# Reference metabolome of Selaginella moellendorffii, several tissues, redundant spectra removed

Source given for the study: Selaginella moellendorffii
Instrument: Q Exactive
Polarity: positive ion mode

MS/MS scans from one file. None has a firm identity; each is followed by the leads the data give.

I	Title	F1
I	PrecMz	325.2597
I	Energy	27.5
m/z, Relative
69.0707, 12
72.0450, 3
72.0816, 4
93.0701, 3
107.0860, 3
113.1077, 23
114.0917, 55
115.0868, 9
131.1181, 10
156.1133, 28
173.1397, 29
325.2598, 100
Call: Likely formula C17H32N4O2 ([M+H]+, ion C17H33N4O2+).
Peak formulas, by exact mass: 69.0707 = C5H9+ | 72.0450 = C3H6NO+ | 72.0816 = C4H10N+ | 93.0701 = C7H9+ | 107.0860 = C8H11+ | 113.1077 = C6H13N2+ | 114.0917 = C6H12NO+ | 115.0868 = C5H11N2O+ | 131.1181 = C6H15N2O+ loss of C11H18N2O | 156.1133 = C7H14N3O+ loss of C10H19NO | 173.1397 = C7H17N4O+ loss of C10H16O | 325.2598 = C17H33N4O2+ precursor

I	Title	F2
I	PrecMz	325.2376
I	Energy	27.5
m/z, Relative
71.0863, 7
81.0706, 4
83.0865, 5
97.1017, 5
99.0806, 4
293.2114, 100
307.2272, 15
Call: A weak lead: FA 18:3;O2 methyl ester, C19H32O4, [M+H]+.
Peak formulas, by exact mass: 71.0863 = C5H11+ | 81.0706 = C6H9+ | 83.0865 = C6H11+ | 97.1017 = C7H13+ | 99.0806 = C6H11O+ | 293.2114 = C18H29O3+ loss of CH4O | 307.2272 = C19H31O3+ loss of H2O

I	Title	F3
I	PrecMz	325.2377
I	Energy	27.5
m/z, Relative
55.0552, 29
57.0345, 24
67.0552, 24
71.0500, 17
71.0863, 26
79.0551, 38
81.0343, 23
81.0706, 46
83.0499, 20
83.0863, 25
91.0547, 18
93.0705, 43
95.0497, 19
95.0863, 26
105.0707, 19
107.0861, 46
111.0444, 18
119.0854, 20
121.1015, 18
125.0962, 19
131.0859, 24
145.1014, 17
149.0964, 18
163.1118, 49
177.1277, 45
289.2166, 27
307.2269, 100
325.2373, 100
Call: Likely formula C19H32O4 ([M+H]+, ion C19H33O4+).
Possible structures for C19H32O4 [M+H]+ (probability): Protolichesterinic acid, C=C1C(=O)OC(CCCCCCCCCCCCC)C1C(=O)O: 13% | none of these: 87%
Peak formulas, by exact mass: 55.0552 = C4H7+ | 57.0345 = C3H5O+ | 67.0552 = C5H7+ | 71.0500 = C4H7O+ | 71.0863 = C5H11+ | 79.0551 = C6H7+ | 81.0343 = C5H5O+ | 81.0706 = C6H9+ | 83.0499 = C5H7O+ | 83.0863 = C6H11+ | 91.0547 = C7H7+ | 93.0705 = C7H9+ | 95.0497 = C6H7O+ | 95.0863 = C7H11+ | 105.0707 = C8H9+ | 107.0861 = C8H11+ | 111.0444 = C6H7O2+ | 119.0854 = C9H11+ | 121.1015 = C9H13+ | 125.0962 = C8H13O+ | 131.0859 = C10H11+ loss of C9H22O4 | 145.1014 = C11H13+ loss of C8H20O4 | 149.0964 = C10H13O+ loss of C9H20O3 | 163.1118 = C11H15O+ loss of C8H18O3 | 177.1277 = C12H17O+ loss of C7H16O3 | 289.2166 = C19H29O2+ loss of 2 H2O | 307.2269 = C19H31O3+ loss of H2O | 325.2373 = C19H33O4+ precursor

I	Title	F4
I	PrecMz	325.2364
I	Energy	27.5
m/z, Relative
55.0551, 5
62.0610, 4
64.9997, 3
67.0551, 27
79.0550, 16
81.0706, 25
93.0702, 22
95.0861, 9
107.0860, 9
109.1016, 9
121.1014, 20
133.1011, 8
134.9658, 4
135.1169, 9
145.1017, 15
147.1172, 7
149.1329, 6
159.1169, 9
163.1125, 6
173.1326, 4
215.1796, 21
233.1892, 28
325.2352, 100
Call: Fragments with one fitting formula: 163.1125 C11H15O+, 149.1329 C11H17+, 147.1172 C11H15+, 135.1169 C10H15+, 133.1011 C10H13+, 121.1014 C9H13+, 109.1016 C8H13+, 107.0860 C8H11+, 95.0861 C7H11+, 93.0702 C7H9+, 81.0706 C6H9+. Formula: undetermined. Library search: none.

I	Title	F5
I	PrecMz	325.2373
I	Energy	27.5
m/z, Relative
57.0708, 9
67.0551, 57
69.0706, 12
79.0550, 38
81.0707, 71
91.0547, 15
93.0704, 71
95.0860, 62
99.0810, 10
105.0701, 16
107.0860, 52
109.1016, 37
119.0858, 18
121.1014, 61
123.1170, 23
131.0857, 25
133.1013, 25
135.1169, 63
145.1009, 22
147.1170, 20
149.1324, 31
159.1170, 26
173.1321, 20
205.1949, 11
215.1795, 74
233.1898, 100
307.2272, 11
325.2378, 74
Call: Likely the lipid MG 16:3 (C19H32O4, [M+H]+).
Peak formulas, by exact mass: 57.0708 = C4H9+ | 67.0551 = C5H7+ | 69.0706 = C5H9+ | 79.0550 = C6H7+ | 81.0707 = C6H9+ | 91.0547 = C7H7+ | 93.0704 = C7H9+ | 95.0860 = C7H11+ | 99.0810 = C6H11O+ | 105.0701 = C8H9+ | 107.0860 = C8H11+ | 109.1016 = C8H13+ | 119.0858 = C9H11+ | 121.1014 = C9H13+ | 123.1170 = C9H15+ | 131.0857 = C10H11+ loss of C9H22O4 | 133.1013 = C10H13+ loss of C9H20O4 | 135.1169 = C10H15+ loss of C9H18O4 | 145.1009 = C11H13+ loss of C8H20O4 | 147.1170 = C11H15+ loss of C8H18O4 | 149.1324 = C11H17+ loss of C8H16O4 | 159.1170 = C12H15+ loss of C7H18O4 | 173.1321 = C13H17+ loss of C6H16O4 | 205.1949 = C15H25+ loss of C4H8O4 | 215.1795 = C16H23+ loss of C3H10O4 | 233.1898 = C16H25O+ loss of C3H8O3 | 307.2272 = C19H31O3+ loss of H2O | 325.2378 = C19H33O4+ precursor

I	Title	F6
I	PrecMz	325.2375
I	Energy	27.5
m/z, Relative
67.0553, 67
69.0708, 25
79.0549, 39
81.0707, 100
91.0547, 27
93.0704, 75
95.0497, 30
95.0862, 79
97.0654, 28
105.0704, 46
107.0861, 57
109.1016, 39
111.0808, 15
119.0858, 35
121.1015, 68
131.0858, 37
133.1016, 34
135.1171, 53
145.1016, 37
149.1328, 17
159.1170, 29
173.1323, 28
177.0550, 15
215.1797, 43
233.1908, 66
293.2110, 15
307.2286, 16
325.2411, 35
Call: Likely the lipid MG 16:3 (C19H32O4, [M+H]+).
Peak formulas, by exact mass: 67.0553 = C5H7+ | 69.0708 = C5H9+ | 79.0549 = C6H7+ | 81.0707 = C6H9+ | 91.0547 = C7H7+ | 93.0704 = C7H9+ | 95.0497 = C6H7O+ | 95.0862 = C7H11+ | 97.0654 = C6H9O+ | 105.0704 = C8H9+ | 107.0861 = C8H11+ | 109.1016 = C8H13+ | 111.0808 = C7H11O+ | 119.0858 = C9H11+ | 121.1015 = C9H13+ | 131.0858 = C10H11+ loss of C9H22O4 | 133.1016 = C10H13+ loss of C9H20O4 | 135.1171 = C10H15+ loss of C9H18O4 | 145.1016 = C11H13+ loss of C8H20O4 | 149.1328 = C11H17+ loss of C8H16O4 | 159.1170 = C12H15+ loss of C7H18O4 | 173.1323 = C13H17+ loss of C6H16O4 | 215.1797 = C16H23+ loss of C3H10O4 | 233.1908 = C16H25O+ loss of C3H8O3 | 293.2110 = C18H29O3+ loss of CH4O | 325.2411 = C19H33O4+ precursor

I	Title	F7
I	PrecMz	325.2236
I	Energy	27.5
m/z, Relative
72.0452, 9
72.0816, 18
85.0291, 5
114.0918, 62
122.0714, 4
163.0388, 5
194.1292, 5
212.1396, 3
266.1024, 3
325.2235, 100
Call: Ion formula probably C16H29N4O3+.
Peak formulas, by exact mass: 72.0452 = C3H6NO+ | 72.0816 = C4H10N+ | 85.0291 = C4H5O2+ | 114.0918 = C6H12NO+ | 122.0714 = C6H8N3+ | 163.0388 = C9H7O3+ loss of C7H22N4 | 194.1292 = C10H16N3O+ loss of C6H13NO2 | 212.1396 = C10H18N3O2+ loss of C6H11NO | 325.2235 = C16H29N4O3+ precursor

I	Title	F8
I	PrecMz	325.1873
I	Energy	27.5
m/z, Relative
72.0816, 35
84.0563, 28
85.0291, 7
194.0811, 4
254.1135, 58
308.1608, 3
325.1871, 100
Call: Ion formula probably C15H25N4O4+.
Peak formulas, by exact mass: 72.0816 = C4H10N+ | 84.0563 = C3H6N3+ | 85.0291 = C4H5O2+ | 194.0811 = C10H12NO3+ loss of C5H13N3O | 254.1135 = C11H16N3O4+ loss of C4H9N | 308.1608 = C15H22N3O4+ loss of NH3 | 325.1871 = C15H25N4O4+ precursor

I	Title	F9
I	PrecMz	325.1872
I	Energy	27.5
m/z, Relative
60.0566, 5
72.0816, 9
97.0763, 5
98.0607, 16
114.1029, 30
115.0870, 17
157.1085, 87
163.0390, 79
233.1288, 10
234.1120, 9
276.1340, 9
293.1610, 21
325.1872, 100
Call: Likely formula C15H24N4O4 ([M+H]+, ion C15H25N4O4+).
Peak formulas, by exact mass: 72.0816 = C4H10N+ | 97.0763 = C5H9N2+ | 98.0607 = C5H8NO+ | 114.1029 = C5H12N3+ | 115.0870 = C5H11N2O+ | 157.1085 = C6H13N4O+ loss of C9H12O3 | 163.0390 = C9H7O3+ loss of C6H18N4O | 233.1288 = C13H17N2O2+ loss of C2H8N2O2 | 234.1120 = C13H16NO3+ loss of C2H9N3O | 276.1340 = C14H18N3O3+ loss of CH7NO | 293.1610 = C14H21N4O3+ loss of CH4O | 325.1872 = C15H25N4O4+ precursor

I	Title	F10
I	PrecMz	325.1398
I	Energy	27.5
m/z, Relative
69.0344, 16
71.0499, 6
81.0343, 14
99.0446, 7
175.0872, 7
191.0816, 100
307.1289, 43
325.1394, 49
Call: [M+H]+ of C15H20N2O6, probably Quinoxalinedione + 2Methyl +, Cc1cc2[nH]c(=O)c(=O)n(CC(O)C(O)C(O)CO)c2cc1C. Likely class: Diazanaphthalenes.
Possible structures for C15H20N2O6 [M+H]+ (probability): Quinoxalinedione + 2Methyl +, Cc1cc2[nH]c(=O)c(=O)n(CC(O)C(O)C(O)CO)c2cc1C: 84% | none of these: 16%
Peak formulas, by exact mass: 69.0344 = C4H5O+ | 71.0499 = C4H7O+ | 81.0343 = C5H5O+ | 99.0446 = C5H7O2+ | 175.0872 = C10H11N2O+ loss of C5H10O5 | 191.0816 = C10H11N2O2+ (piece *n1c(=O)c(=O)[nH]c2cc(C)c(C)cc21) | 307.1289 = C15H19N2O5+ loss of H2O | 325.1394 = C15H21N2O6+ precursor

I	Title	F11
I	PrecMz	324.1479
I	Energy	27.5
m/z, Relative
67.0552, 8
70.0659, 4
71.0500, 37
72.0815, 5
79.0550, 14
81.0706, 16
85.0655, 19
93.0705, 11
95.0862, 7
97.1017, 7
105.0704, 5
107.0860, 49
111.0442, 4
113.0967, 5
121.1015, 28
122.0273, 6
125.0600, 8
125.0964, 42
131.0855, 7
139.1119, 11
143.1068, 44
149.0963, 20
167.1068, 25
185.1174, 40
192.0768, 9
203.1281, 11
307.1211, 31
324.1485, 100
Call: Neutral losses: NH3 to 307.1211. Formula candidates: C13H26NO6S+ 0.67; C16H23ClN3O2+ 0.12. Under C13H26NO6S+: assigned ions: 307.1211 C13H23O6S+, 203.1281 C10H19O4+, 185.1174 C10H17O3+, 167.1068 C10H15O2+, 149.0963 C10H13O+, 143.1068 C8H15O2+, 139.1119 C9H15O+, 131.0855 C10H11+, 125.0964 C8H13O+, 125.0600 C7H9O2+, 122.0273 C3H8NO2S+, 121.1015 C9H13+, 113.0967 C7H13O+, 111.0442 C6H7O2+, 107.0860 C8H11+, 105.0704 C8H9+, 97.1017 C7H13+, 95.0862 C7H11+, 93.0705 C7H9+, 85.0655 C5H9O+, 81.0706 C6H9+, 79.0550 C6H7+, 72.0815 C4H10N+, 71.0500 C4H7O+, 70.0659 C4H8N+, 67.0552 C5H7+. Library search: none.

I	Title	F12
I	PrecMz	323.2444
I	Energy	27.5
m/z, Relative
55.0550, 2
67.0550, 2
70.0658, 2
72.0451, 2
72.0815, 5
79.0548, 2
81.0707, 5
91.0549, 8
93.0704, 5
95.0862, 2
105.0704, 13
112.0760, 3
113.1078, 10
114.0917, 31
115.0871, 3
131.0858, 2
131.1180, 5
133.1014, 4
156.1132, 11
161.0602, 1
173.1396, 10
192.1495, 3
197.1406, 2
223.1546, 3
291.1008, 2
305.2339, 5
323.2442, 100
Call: Likely formula C17H30N4O2 ([M+H]+, ion C17H31N4O2+).
Peak formulas, by exact mass: 55.0550 = C4H7+ | 67.0550 = C5H7+ | 70.0658 = C4H8N+ | 72.0451 = C3H6NO+ | 72.0815 = C4H10N+ | 79.0548 = C6H7+ | 81.0707 = C6H9+ | 91.0549 = C7H7+ | 93.0704 = C7H9+ | 95.0862 = C7H11+ | 105.0704 = C8H9+ | 112.0760 = C6H10NO+ | 113.1078 = C6H13N2+ | 114.0917 = C6H12NO+ | 115.0871 = C5H11N2O+ | 131.0858 = C10H11+ loss of C7H20N4O2 | 131.1180 = C6H15N2O+ loss of C11H16N2O | 133.1014 = C10H13+ loss of C7H18N4O2 | 156.1132 = C7H14N3O+ loss of C10H17NO | 161.0602 = C10H9O2+ loss of C7H22N4 | 173.1396 = C7H17N4O+ loss of C10H14O | 192.1495 = C11H18N3+ loss of C6H13NO2 | 197.1406 = C9H17N4O+ loss of C8H14O | 305.2339 = C17H29N4O+ loss of H2O | 323.2442 = C17H31N4O2+ precursor

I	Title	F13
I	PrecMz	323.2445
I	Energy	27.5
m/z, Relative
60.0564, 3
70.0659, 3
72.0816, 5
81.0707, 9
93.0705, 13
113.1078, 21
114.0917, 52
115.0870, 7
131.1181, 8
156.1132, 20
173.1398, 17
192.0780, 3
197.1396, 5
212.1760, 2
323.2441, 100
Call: Likely formula C17H30N4O2 ([M+H]+, ion C17H31N4O2+).
Peak formulas, by exact mass: 70.0659 = C4H8N+ | 72.0816 = C4H10N+ | 81.0707 = C6H9+ | 93.0705 = C7H9+ | 113.1078 = C6H13N2+ | 114.0917 = C6H12NO+ | 115.0870 = C5H11N2O+ | 131.1181 = C6H15N2O+ loss of C11H16N2O | 156.1132 = C7H14N3O+ loss of C10H17NO | 173.1398 = C7H17N4O+ loss of C10H14O | 197.1396 = C9H17N4O+ loss of C8H14O | 212.1760 = C11H22N3O+ loss of C6H9NO | 323.2441 = C17H31N4O2+ precursor

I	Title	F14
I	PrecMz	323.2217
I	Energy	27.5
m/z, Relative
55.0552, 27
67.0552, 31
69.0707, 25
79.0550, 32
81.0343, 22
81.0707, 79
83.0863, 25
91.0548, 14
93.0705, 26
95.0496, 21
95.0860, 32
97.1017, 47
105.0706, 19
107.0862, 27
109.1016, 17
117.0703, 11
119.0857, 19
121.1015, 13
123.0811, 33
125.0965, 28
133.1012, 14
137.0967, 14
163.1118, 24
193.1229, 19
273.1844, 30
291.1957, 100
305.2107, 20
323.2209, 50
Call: A weak lead: FA 18:4;O2 methyl ester, C19H30O4, [M+H]+.
Peak formulas, by exact mass: 55.0552 = C4H7+ | 67.0552 = C5H7+ | 69.0707 = C5H9+ | 79.0550 = C6H7+ | 81.0343 = C5H5O+ | 81.0707 = C6H9+ | 83.0863 = C6H11+ | 91.0548 = C7H7+ | 93.0705 = C7H9+ | 95.0496 = C6H7O+ | 95.0860 = C7H11+ | 97.1017 = C7H13+ | 105.0706 = C8H9+ | 107.0862 = C8H11+ | 109.1016 = C8H13+ | 117.0703 = C9H9+ | 119.0857 = C9H11+ | 121.1015 = C9H13+ | 123.0811 = C8H11O+ | 125.0965 = C8H13O+ loss of C11H18O3 | 133.1012 = C10H13+ loss of C9H18O4 | 137.0967 = C9H13O+ loss of C10H18O3 | 163.1118 = C11H15O+ loss of C8H16O3 | 193.1229 = C12H17O2+ loss of C7H14O2 | 273.1844 = C18H25O2+ loss of CH6O2 | 291.1957 = C18H27O3+ loss of CH4O | 305.2107 = C19H29O3+ loss of H2O | 323.2209 = C19H31O4+ precursor

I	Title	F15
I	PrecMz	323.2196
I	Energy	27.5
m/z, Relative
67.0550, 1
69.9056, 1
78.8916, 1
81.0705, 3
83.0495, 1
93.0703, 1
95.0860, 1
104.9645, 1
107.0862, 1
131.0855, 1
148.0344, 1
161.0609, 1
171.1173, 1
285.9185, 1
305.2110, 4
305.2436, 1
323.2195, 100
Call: Fragments with one fitting formula: 107.0862 C8H11+, 95.0860 C7H11+, 93.0703 C7H9+, 83.0495 C5H7O+, 81.0705 C6H9+. Formula: undetermined. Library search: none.
